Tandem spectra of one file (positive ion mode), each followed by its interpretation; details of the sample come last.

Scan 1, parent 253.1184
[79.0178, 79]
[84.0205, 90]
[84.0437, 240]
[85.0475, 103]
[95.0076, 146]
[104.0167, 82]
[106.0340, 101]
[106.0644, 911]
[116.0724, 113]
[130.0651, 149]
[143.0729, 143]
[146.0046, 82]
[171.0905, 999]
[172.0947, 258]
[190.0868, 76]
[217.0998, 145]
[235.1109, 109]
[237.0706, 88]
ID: Best ion formula, uncertain: C12H17N2O4+. (p = 0.56). RT 38 s.
Peak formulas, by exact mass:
79.0178 C5H3O+
84.0437 C4H6NO+
106.0644 C7H8N+
116.0724 C5H10NO2+
130.0651 C9H8N+
171.0905 C11H11N2+ (loss of CH6O4)
190.0868 C11H12NO2+ (loss of CH5NO2)
217.0998 C12H13N2O2+ (loss of 2 H2O)

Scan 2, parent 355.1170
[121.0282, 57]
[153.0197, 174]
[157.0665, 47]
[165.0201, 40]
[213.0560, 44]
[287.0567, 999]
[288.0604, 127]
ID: Likely formula C20H18O6 ([M+H]+, ion C20H19O6+). Class: Flavonoids. (p = 0.90). RT 229 s.
Possible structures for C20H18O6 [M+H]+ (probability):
CC(C)=CCOc1c(-c2ccc(O)cc2)oc2cc(O)cc(O)c2c1=O (0.06)
Isolicoflavonol, CC(C)=CCc1cc(-c2oc3cc(O)cc(O)c3c(=O)c2O)ccc1O (0.05)
CC(C)=CCOc1cc(O)c2c(=O)c(O)c(-c3ccc(O)cc3)oc2c1 (in silico) (0.04)
other (0.85)
Peak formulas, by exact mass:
121.0282 C7H5O2+
153.0197 C7H5O4+
157.0665 C11H9O+
165.0201 C8H5O4+
213.0560 C13H9O3+
287.0567 C15H11O6+ (loss of C5H8)

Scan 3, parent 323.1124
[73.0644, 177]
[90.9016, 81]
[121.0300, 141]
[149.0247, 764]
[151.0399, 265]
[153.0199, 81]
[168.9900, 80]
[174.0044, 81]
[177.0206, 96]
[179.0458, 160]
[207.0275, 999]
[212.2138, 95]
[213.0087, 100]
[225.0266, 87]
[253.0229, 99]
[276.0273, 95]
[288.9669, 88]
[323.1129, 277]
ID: Best ion formula, uncertain: C16H19O7+. (p = 0.59). RT 170 s.
Possible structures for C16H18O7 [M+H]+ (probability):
COC(C)(C)C(O)COc1c2c(cc3oc(=O)ccc13)OCO2 (0.39)
other (0.61)
Peak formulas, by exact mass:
73.0644 C4H9O+
121.0300 C7H5O2+
149.0247 C8H5O3+
151.0399 C8H7O3+
153.0199 C7H5O4+
207.0275 C10H7O5+
323.1129 C16H19O7+ (precursor)

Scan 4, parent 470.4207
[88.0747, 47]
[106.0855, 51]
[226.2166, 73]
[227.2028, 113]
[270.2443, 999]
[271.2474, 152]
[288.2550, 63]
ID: Tentatively 2-[dodecanoyl(2-hydroxyethyl)amino]ethyl dodecanoate, CCCCCCCCCCCC(=O)OCCN(CCO)C(=O)CCCCCCCCCCC or a related isomer (C28H55NO4, [M+H]+). Class: Fatty Acyls. (p = 0.70). RT 323 s.
Possible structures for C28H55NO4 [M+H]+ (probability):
2-[dodecanoyl(2-hydroxyethyl)amino]ethyl dodecanoate, CCCCCCCCCCCC(=O)OCCN(CCO)C(=O)CCCCCCCCCCC (0.70)
other (0.30)
Peak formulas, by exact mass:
88.0747 C4H10NO+
106.0855 C4H12NO2+
226.2166 C14H28NO+
227.2028 C14H27O2+
270.2443 C16H32NO2+
288.2550 C16H34NO3+

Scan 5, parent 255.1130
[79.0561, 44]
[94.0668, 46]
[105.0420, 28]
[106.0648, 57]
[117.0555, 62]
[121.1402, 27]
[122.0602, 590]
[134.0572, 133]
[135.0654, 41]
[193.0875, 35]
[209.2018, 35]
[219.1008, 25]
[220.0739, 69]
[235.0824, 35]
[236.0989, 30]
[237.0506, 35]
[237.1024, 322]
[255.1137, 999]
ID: Best ion formula, uncertain: C15H15N2O2+. (p = 0.54). RT 104 s.
Peak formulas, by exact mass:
79.0561 C6H7+
94.0668 C6H8N+
106.0648 C7H8N+
122.0602 C7H8NO+
220.0739 C15H10NO+ (loss of H2O + NH3)
237.1024 C15H13N2O+ (loss of H2O)
255.1137 C15H15N2O2+ (precursor)

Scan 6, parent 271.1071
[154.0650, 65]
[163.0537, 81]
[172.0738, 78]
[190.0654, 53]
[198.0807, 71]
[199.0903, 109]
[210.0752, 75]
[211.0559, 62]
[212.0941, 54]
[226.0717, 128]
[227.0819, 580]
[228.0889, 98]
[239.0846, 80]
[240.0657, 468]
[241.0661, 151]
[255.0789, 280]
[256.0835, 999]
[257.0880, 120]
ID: Likely formula C15H14N2O3 ([M+H]+, ion C15H15N2O3+). (p = 0.77). RT 143 s.
Possible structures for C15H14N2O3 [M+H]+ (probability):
2-(3,4-dimethoxyphenyl)-1,3-benzoxazol-5-amine, COc1ccc(-c2nc3cc(N)ccc3o2)cc1OC (0.09)
2,3,7-trimethoxyphenazine, COc1ccc2nc3cc(OC)c(OC)cc3nc2c1 (0.04)
other (0.87)
Peak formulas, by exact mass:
154.0650 C11H8N+
163.0537 C13H7+
172.0738 C11H10NO+ (loss of C4H5NO2)
190.0654 C14H8N+ (loss of CH7NO3)
227.0819 C13H11N2O2+ (loss of C2H4O)
240.0657 C14H10NO3+ (loss of CH5N)
255.0789 C14H11N2O3+ (loss of CH4)

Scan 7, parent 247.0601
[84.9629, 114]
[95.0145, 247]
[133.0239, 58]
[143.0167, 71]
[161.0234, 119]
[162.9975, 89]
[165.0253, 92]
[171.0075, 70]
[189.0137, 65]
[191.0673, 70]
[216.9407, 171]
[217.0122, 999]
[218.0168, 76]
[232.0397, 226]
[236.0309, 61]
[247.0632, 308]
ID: Best ion formula, uncertain: C13H11O5+. Another ion of the same compound would help confirm this. (p = 0.68). RT 179 s.
Peak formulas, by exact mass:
95.0145 C5H3O2+
161.0234 C9H5O3+ (loss of C4H6O2)

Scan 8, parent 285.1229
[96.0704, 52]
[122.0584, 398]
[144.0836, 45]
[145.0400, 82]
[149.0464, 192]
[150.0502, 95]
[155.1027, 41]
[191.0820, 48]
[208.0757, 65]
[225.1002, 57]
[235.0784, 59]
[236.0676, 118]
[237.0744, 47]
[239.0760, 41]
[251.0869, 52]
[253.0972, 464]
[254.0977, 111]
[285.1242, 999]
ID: Best ion formula, uncertain: C16H17N2O3+. (p = 0.54). RT 114 s.
Possible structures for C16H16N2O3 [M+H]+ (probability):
COCc1cccc(NC(=O)c2cc3occc3n2C)c1 (0.19)
other (0.81)
Peak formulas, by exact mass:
122.0584 C7H8NO+
145.0400 C8H5N2O+
191.0820 C10H11N2O2+ (loss of C6H6O)
208.0757 C14H10NO+ (loss of C2H7NO2)
225.1002 C14H13N2O+ (loss of C2H4O2)
253.0972 C15H13N2O2+ (loss of CH4O)
285.1242 C16H17N2O3+ (precursor)

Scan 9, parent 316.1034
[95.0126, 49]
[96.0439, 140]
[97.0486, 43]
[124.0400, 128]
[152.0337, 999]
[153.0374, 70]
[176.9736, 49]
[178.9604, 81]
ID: Best ion formula, uncertain: C13H18NO8+. (p = 0.70). RT 50 s.
Peak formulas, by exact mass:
95.0126 C5H3O2+
96.0439 C5H6NO+
124.0400 C6H6NO2+
152.0337 C7H6NO3+

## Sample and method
MS platform: Maxis II HD Bruker q-TOF
Material: [(2R,3S,4R,5S)-3,4,5-trihydroxyoxan-2-yl]methyl 3,4,5-trihydroxybenzoate
Run type: standard
Project: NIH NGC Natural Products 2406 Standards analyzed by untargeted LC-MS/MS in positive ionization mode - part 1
